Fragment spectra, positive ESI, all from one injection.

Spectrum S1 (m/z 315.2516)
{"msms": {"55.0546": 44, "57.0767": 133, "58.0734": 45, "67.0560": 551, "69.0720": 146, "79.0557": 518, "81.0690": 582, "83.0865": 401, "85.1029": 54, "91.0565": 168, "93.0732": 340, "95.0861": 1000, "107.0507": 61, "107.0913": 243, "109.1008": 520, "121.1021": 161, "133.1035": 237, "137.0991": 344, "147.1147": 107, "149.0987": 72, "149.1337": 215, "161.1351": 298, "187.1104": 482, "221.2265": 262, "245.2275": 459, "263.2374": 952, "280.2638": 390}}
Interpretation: Tentative composition C18H35O4+. Eluted at 6.9 min.

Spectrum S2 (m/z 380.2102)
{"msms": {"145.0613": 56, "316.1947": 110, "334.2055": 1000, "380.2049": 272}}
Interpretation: Losses from the precursor: CH2O2 to 334.2055, CH2O2 + H2O to 316.1947. No confident formula. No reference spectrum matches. Eluted at 6.9 min.

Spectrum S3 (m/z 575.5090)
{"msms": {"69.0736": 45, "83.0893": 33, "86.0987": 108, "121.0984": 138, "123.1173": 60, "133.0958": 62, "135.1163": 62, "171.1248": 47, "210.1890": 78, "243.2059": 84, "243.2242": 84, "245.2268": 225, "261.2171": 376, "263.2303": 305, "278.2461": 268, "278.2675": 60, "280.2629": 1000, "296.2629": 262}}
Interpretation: Fragments with one fitting formula: 133.0958 C5H13N2O2+, 123.1173 C9H15+. No confident formula. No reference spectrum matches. Eluted at 6.8 min.

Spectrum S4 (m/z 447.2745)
{"msms": {"57.0703": [53, "C4H9+"], "67.0556": [94, "C5H7+"], "79.0563": 102, "81.0713": [54, "C6H9+"], "83.0838": 55, "91.0560": 76, "95.0865": [117, "C7H11+"], "105.0715": 189, "107.0494": [293, "C7H7O+"], "107.0840": [83, "C8H11+"], "109.0656": [99, "C7H9O+"], "119.0907": 152, "120.0833": 87, "121.0655": [214, "C8H9O+"], "121.1033": 66, "133.0648": [1000, "C9H9O+"], "135.0816": [223, "C9H11O+"], "135.1197": 128, "147.0811": [783, "C10H11O+"], "150.1276": 86, "163.0752": [210, "C10H11O2+"], "165.0930": 135, "181.0862": [462, "C10H13O3+"], "217.0851": [88, "C13H13O3+"], "261.0978": 64, "263.1337": 65, "280.2692": 84, "369.2375": 77, "375.3231": 300, "375.3425": 58, "384.1815": 59, "393.3405": 89, "411.1482": 101, "411.3471": 445, "429.2689": 103, "429.2838": 83}}
Interpretation: Tentative composition C26H39O6+. (p = 0.82). Eluted at 6.9 min.

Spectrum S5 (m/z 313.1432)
{"msms": {"43.0598": 45, "55.0583": 128, "65.0387": [83, "C5H5+"], "77.0399": [91, "C6H5+"], "79.0538": 31, "81.0709": [262, "C6H9+"], "91.0543": [1000, "C7H7+"], "95.0835": 67, "97.1022": [136, "C7H13+"], "107.0444": 107, "107.0528": 36, "109.0643": [181, "C7H9O+"], "111.1161": 36, "121.0636": 38, "123.1124": 57, "131.0823": 79, "133.0632": 159, "145.0639": [83, "C10H9O+"], "149.0201": 296, "243.2179": 54, "279.2348": 521}}
Interpretation: Ion C19H21O4+, likely [M+H]+ of C19H20O4; structure open. Class: Benzene and substituted derivatives. (p = 0.89). Eluted at 6.9 min.
Possible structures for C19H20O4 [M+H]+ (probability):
- Benzyl butyl phthalate, CCCCOC(=O)c1ccccc1C(=O)OCc1ccccc1 0.30
- Neopentyl glycol dibenzoate, CC(C)(COC(=O)c1ccccc1)COC(=O)c1ccccc1 0.15
- other 0.55

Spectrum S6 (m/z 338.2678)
{"msms": {"55.0179": [68, "C3H3O+"], "55.0563": 163, "57.0711": [180, "C4H9+"], "67.0541": [180, "C5H7+"], "69.0705": [99, "C5H9+"], "79.0537": [115, "C6H7+"], "81.0703": [207, "C6H9+"], "91.0587": 158, "93.0725": 186, "95.0499": [99, "C6H7O+"], "95.0856": [178, "C7H11+"], "97.0669": 73, "101.0590": [74, "C5H9O2+"], "105.0721": 94, "107.0852": [152, "C8H11+"], "109.0956": 77, "117.0717": 119, "119.0865": [160, "C9H11+"], "131.0817": 63, "137.0953": [65, "C9H13O+"], "139.1133": 65, "143.0853": [88, "C11H11+"], "147.0746": 89, "177.1251": 122, "179.1424": [160, "C12H19O+"], "195.1373": [129, "C12H19O2+"], "195.1510": 77, "203.1756": 79, "237.1378": 142, "265.2411": 120, "275.2326": 670, "285.2162": 124, "303.2250": 288, "320.2521": 99, "321.2425": [1000, "C20H33O3+ (loss of NH3)"], "338.2699": [237, "C20H36NO3+ precursor"]}}
Interpretation: Ion C20H36NO3+, likely [M+NH4]+ of C20H32O3; structure open. (p = 0.81). Eluted at 6.8 min.
Possible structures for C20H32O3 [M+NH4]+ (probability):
- CC1=CC(=O)CC2C1(C)CCC(C)C2(C)CCC(C)CC(=O)O 0.41
- other 0.59

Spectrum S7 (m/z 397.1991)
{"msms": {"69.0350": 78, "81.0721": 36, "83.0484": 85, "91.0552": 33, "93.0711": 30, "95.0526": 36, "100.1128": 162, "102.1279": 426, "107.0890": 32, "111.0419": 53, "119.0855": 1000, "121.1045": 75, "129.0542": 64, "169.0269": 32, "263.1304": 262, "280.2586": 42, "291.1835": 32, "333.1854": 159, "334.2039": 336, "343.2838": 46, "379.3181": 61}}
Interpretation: Losses from the precursor: CH2O2 + H2O to 333.1854. Fragments with one fitting formula: 119.0855 C9H11+, 102.1279 C6H16N+, 100.1128 C6H14N+. No confident formula. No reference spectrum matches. Eluted at 6.9 min.

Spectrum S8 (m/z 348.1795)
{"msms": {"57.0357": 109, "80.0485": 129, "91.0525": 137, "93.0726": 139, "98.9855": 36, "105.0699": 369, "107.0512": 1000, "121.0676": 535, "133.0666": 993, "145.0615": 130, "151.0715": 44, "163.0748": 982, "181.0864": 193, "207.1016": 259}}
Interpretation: Ion formula C19H26NO5+; adduct and structure open. A better scan would help confirm this. Much of the strong signal is not assigned to this ion. Eluted at 6.9 min.

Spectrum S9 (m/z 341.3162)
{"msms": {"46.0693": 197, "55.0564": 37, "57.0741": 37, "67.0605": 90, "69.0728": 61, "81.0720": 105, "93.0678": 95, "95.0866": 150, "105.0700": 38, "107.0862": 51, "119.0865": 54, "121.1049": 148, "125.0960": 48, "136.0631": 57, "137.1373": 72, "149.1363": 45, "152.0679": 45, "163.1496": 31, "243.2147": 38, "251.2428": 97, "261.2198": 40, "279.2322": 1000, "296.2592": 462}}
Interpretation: Losses from the precursor: C2H7N to 296.2592. Fragments with one fitting formula: 119.0865 C9H11+, 107.0862 C8H11+, 95.0866 C7H11+. No confident formula. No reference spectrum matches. Eluted at 6.9 min.

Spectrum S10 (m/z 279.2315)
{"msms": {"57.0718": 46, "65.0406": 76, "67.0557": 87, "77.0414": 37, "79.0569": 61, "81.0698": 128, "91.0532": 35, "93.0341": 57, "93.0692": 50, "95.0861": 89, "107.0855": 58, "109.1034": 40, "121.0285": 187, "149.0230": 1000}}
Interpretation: Ion formula C18H31O2+; adduct and structure open. Much of the strong signal is not assigned to this ion. Eluted at 6.9 min.

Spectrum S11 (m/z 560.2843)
{"msms": {"69.0351": 62, "85.0647": [171, "C5H9O+"], "133.0593": 114, "147.0474": 120, "149.0608": [90, "C9H9O2+"], "151.0388": [91, "C8H7O3+"], "161.0636": 423, "171.1143": 97, "172.0538": 129, "177.0585": 230, "178.0560": 66, "179.0725": 644, "187.0824": 68, "187.1481": [68, "C14H19+"], "215.0697": [163, "C13H11O3+"], "221.1876": 147, "279.1226": [577, "C15H19O5+"], "281.2610": 83, "281.2764": 124, "307.1086": 87, "339.0975": 136, "339.1218": [1000, "C20H19O5+"], "441.1973": 104, "525.3135": 57, "525.3750": 170}}
Interpretation: Tentative composition C30H42NO9+. (p = 0.60). Eluted at 6.9 min.

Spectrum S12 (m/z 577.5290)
{"msms": {"81.0715": 53, "95.0856": 34, "109.1007": 31, "123.1146": 34, "133.1012": 35, "147.1156": [45, "C11H15+"], "149.0257": 65, "161.1278": 37, "245.2240": 177, "263.2353": 272, "264.2365": 58, "280.2634": [1000, "C18H34NO+"], "281.2667": 97, "296.2616": 70, "298.2388": 30, "320.2512": 45, "421.2821": 68, "438.7206": 30, "551.8477": 32}}
Interpretation: Tentative composition C36H69N2O3+. (p = 0.65). Eluted at 6.9 min.

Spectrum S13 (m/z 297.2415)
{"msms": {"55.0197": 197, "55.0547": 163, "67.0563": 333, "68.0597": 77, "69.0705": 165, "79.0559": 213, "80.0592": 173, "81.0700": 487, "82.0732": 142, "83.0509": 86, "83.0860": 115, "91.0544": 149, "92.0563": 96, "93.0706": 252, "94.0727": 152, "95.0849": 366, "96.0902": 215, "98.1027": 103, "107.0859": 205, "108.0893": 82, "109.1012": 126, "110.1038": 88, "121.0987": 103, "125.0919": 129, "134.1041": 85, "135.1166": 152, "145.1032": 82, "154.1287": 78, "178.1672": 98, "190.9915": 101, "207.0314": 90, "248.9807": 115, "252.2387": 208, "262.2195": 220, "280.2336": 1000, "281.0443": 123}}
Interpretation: Ion formula C18H33O3+; adduct and structure open. Much of the strong signal is not assigned to this ion. Eluted at 6.9 min.

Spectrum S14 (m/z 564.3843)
{"msms": {"93.0697": [120, "C7H9+"], "95.0890": 97, "109.1019": [78, "C8H13+"], "119.0870": 163, "159.1190": 63, "187.1448": 51, "199.1415": 211, "213.1604": 163, "215.1751": 182, "225.1630": [75, "C17H21+"], "227.1831": 75, "265.1885": 162, "267.1733": [61, "C19H23O+"], "279.2395": 208, "296.2498": 129, "296.2671": 129, "349.2936": [1000, "C19H41O5+"], "367.3006": [715, "C26H39O+"], "511.3119": 113, "564.3845": [118, "C32H54NO7+ precursor"]}}
Interpretation: Tentative composition C32H54NO7+. A better scan would help confirm this. (p = 0.76). Eluted at 6.9 min.

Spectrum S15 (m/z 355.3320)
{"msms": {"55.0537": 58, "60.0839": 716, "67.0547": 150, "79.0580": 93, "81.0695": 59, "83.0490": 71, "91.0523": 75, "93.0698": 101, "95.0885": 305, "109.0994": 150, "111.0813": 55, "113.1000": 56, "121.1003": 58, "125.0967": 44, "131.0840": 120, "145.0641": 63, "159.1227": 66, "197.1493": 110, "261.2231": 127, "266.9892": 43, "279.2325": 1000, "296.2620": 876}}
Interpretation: Tentative composition C21H43N2O2+. Much of the strong signal is not assigned to this ion. Eluted at 6.9 min.

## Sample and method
Source given for the study: unidentified soil organisms
MS platform: TripleTOF 5600
Study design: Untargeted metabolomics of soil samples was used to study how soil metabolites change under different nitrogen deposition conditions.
Method: positive mode, TripleTOF 5600
Material: soil
Data set: Nitrogen deposition soil samples
MassIVE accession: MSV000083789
